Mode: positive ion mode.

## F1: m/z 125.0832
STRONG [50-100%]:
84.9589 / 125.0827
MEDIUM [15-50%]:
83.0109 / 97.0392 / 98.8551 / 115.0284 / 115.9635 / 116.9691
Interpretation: Ion formula probably C5H9N4+. A better scan would help confirm this. It comes off at 8.7 min.

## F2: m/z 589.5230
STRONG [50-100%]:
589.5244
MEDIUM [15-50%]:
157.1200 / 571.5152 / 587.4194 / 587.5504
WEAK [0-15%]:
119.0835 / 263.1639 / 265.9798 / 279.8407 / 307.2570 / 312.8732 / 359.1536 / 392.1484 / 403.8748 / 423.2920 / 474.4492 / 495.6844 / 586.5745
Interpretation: Mass differences fit H2O to 571.5152. It comes off at 11.1 min.

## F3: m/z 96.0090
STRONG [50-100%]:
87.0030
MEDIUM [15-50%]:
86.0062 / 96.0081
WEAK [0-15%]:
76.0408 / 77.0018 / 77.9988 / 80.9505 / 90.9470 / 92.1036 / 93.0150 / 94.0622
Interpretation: Mass differences fit H2O to 77.9988. It comes off at 14.9 min.

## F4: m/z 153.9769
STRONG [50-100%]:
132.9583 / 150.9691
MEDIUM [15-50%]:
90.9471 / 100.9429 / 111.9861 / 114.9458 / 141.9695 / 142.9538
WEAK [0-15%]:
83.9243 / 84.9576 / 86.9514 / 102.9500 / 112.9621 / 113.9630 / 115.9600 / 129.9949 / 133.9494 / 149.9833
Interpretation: Unassigned. It comes off at 15.0 min.

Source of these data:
Acquired on: maXis
Method: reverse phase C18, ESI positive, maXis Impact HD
Run type: blank
Project: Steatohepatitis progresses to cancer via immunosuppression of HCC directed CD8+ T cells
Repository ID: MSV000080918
